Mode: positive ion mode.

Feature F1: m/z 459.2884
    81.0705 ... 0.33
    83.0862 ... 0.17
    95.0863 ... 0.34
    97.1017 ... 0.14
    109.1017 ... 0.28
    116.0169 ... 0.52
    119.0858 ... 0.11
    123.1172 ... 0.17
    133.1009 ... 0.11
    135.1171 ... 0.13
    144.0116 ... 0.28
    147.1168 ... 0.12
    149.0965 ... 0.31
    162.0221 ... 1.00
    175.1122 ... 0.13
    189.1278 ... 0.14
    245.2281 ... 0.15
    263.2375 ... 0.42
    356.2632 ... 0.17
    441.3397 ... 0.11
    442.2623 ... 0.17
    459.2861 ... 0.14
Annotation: Ion formula probably C23H43N2O5S+. Estimated probability 0.54. RT 327 s.
Peak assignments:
  459.2861: C23H43N2O5S+ precursor
  442.2623: C23H40NO5S+ loss of NH3
  356.2632: C20H38NO2S+ loss of C3H5NO3
  263.2375: C18H31O+ loss of C5H12N2O4S
  189.1278: C13H17O+
  175.1122: C12H15O+
  162.0221: C5H8NO3S+
  149.0965: C10H13O+
  147.1168: C11H15+
  144.0116: C5H6NO2S+
  135.1171: C10H15+
  133.1009: C10H13+
  123.1172: C9H15+
  119.0858: C9H11+
  116.0169: C4H6NOS+
  109.1017: C8H13+
  97.1017: C7H13+
  95.0863: C7H11+
  83.0862: C6H11+
  81.0705: C6H9+
Chance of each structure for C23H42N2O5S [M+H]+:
  CCCCCCCCCCCCC=CC(CCC(=O)O)SCC(N)C(=O)NCC(=O)O 6%
  CCCCCCCCCCCCCC=CC(CC(=O)O)SCC(N)C(=O)NCC(=O)O (in silico) 3%
  something else 91%

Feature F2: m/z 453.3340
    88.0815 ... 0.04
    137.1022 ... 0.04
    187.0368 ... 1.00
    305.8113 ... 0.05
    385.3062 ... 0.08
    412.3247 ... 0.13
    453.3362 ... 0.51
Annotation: C28H46NaO3+; most likely C28H46O3 as [M+Na]+. No structure assigned. Another ion of the same compound would help confirm this. Estimated probability 0.71. RT 542 s.
Peak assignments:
  453.3362: C28H46NaO3+ precursor
  187.0368: C9H8NaO3+

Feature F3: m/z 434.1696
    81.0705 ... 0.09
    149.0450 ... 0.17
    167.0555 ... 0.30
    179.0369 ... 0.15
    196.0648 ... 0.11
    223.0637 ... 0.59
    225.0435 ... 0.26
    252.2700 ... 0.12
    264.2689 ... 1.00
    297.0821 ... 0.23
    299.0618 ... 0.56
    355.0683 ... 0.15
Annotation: Likely siloxane background ion. Estimated probability 0.95. RT 396 s.

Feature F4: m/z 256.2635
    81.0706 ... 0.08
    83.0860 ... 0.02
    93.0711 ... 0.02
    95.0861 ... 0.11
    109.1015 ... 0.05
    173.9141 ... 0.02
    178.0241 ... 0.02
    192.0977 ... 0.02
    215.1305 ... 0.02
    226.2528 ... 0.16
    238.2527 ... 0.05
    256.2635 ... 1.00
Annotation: C16H34NO+; most likely C16H33NO as [M+H]+. No structure assigned. Estimated probability 0.81. RT 302 s.
Peak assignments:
  256.2635: C16H34NO+ precursor
  238.2527: C16H32N+ loss of H2O
  226.2528: C15H32N+ loss of CH2O
  109.1015: C8H13+ loss of C8H21NO
  95.0861: C7H11+ loss of C9H23NO
  83.0860: C6H11+ loss of C10H23NO
  81.0706: C6H9+ loss of C10H25NO

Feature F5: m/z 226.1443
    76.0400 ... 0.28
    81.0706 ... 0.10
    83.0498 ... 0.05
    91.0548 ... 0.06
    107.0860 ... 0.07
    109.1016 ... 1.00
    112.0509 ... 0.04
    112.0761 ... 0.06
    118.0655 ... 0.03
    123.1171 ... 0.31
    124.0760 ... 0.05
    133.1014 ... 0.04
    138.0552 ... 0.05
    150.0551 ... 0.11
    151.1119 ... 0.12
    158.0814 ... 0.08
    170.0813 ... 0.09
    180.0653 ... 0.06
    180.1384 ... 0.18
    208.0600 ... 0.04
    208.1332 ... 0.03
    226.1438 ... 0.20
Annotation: C12H20NO3+; most likely C12H19NO3 as [M+H]+. No structure assigned. Estimated probability 0.74. RT 26 s.
Peak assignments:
  226.1438: C12H20NO3+ precursor
  180.1384: C11H18NO+ loss of CH2O2
  170.0813: C8H12NO3+ loss of C4H8
  158.0814: C7H12NO3+ loss of C5H8
  151.1119: C10H15O+ loss of C2H5NO2
  138.0552: C7H8NO2+ loss of C5H12O
  124.0760: C7H10NO+ loss of C5H10O2
  123.1171: C9H15+ loss of C3H5NO3
  112.0761: C6H10NO+ loss of C6H10O2
  109.1016: C8H13+ loss of C4H7NO3
  107.0860: C8H11+ loss of C4H9NO3
  91.0548: C7H7+ loss of C5H13NO3
  83.0498: C5H7O+ loss of C7H13NO2
  81.0706: C6H9+ loss of C6H11NO3
  76.0400: C2H6NO2+ loss of C10H14O

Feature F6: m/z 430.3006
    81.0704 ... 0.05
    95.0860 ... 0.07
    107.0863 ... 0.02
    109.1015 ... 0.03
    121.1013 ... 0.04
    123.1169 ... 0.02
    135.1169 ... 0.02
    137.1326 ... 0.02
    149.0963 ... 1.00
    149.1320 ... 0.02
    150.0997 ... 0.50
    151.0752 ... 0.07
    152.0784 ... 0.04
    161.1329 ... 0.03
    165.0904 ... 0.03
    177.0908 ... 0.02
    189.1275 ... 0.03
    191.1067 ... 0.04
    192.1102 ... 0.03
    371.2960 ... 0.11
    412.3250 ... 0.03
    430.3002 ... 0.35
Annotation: Small ions: 149.0963 C10H13O+, 95.0860 C7H11+, 81.0704 C6H9+. RT 392 s.

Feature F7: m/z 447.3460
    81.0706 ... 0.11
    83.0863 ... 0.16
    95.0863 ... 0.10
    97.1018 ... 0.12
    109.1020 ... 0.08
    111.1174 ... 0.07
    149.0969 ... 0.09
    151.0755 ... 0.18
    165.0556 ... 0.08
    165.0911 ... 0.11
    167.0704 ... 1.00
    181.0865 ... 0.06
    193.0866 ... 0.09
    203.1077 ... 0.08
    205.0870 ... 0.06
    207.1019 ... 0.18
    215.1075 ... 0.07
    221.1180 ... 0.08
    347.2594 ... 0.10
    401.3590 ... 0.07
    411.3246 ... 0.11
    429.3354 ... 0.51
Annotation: Ion formula probably C28H47O4+. Estimated probability 0.78. RT 459 s.
Peak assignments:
  347.2594: C22H35O3+ loss of C6H12O
  221.1180: C13H17O3+
  215.1075: C14H15O2+
  207.1019: C12H15O3+
  205.0870: C12H13O3+
  203.1077: C13H15O2+
  193.0866: C11H13O3+
  181.0865: C10H13O3+
  167.0704: C9H11O3+
  165.0911: C10H13O2+
  165.0556: C9H9O3+
  151.0755: C9H11O2+
  149.0969: C10H13O+
  111.1174: C8H15+
  109.1020: C8H13+
  97.1018: C7H13+
  95.0863: C7H11+
  83.0863: C6H11+
  81.0706: C6H9+

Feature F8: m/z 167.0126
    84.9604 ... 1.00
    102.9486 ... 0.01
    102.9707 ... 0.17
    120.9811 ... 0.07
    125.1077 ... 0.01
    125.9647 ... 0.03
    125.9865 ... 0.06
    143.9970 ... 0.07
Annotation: Probably not a sample metabolite as such: calcium adduct ion, CaC5H7N2O2+. Estimated probability 0.89. RT 312 s.

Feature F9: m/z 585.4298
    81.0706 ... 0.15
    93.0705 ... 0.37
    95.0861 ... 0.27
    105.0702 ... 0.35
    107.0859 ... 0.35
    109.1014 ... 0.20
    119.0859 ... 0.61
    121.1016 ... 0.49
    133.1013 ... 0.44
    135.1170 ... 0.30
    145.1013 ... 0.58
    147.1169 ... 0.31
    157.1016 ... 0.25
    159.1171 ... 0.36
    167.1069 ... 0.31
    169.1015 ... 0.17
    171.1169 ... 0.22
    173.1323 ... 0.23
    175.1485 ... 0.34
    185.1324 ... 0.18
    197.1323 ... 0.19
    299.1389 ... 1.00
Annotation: Tentatively Antheraxanthin, CC(C=CC=C(C)C=CC1=C(C)CC(O)CC1(C)C)=CC=CC=C(C)C=CC=C(C)C=CC12OC1(C)CC(O)CC2(C)C (C40H56O3, [M+H]+). Class: Prenol lipids. Estimated probability 0.52. RT 500 s.
Peak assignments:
  197.1323: C15H17+
  185.1324: C14H17+
  175.1485: C13H19+
  173.1323: C13H17+
  171.1169: C13H15+
  169.1015: C13H13+
  167.1069: C10H15O2+
  159.1171: C12H15+
  157.1016: C12H13+
  147.1169: C11H15+
  145.1013: C11H13+
  135.1170: C10H15+
  133.1013: C10H13+
  119.0859: C9H11+
  109.1014: C8H13+
  107.0859: C8H11+
  105.0702: C8H9+
  95.0861: C7H11+
  93.0705: C7H9+
  81.0706: C6H9+
Chance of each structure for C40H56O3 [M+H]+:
  Antheraxanthin, CC(C=CC=C(C)C=CC1=C(C)CC(O)CC1(C)C)=CC=CC=C(C)C=CC=C(C)C=CC12OC1(C)CC(O)CC2(C)C 52%
  Flavoxanthin, CC(C=CC=C(C)C=CC1C(C)=CC(O)CC1(C)C)=CC=CC=C(C)C=CC=C(C)C1C=C2C(C)(C)CC(O)CC2(C)O1 14%
  CC(C=CC=C(C)C=CC1C(C)=CC(O)CC1(C)C)=CC=CC=C(C)C=CC=C(C)C=CC1(O)C(C)=CC(O)CC1(C)C 7%
  something else 27%

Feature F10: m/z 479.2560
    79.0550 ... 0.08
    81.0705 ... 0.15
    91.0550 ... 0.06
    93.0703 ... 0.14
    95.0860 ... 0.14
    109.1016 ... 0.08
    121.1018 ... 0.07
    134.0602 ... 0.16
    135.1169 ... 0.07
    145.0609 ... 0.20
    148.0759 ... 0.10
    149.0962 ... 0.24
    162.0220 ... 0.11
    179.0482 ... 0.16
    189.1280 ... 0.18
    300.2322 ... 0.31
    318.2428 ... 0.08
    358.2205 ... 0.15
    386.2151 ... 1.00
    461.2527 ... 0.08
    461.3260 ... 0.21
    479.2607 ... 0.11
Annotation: Small ions: 149.0962 C10H13O+, 145.0609 C5H9N2O3+, 135.1169 C10H15+, 109.1016 C8H13+, 95.0860 C7H11+, 93.0703 C7H9+, 81.0705 C6H9+. RT 311 s.

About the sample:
Organism: Mus musculus
MS platform: Q Exactive
Run details: treatment: iron-deficient diet; health: healthy; method: C18 reverse phase, ESI positive, Q Exactive, microflow; extract: methanol-water (4:1); time: day 12; diet phase: returned to normal diet; material: feces
Project: 09182020 Mouse diet study microflow
Keywords: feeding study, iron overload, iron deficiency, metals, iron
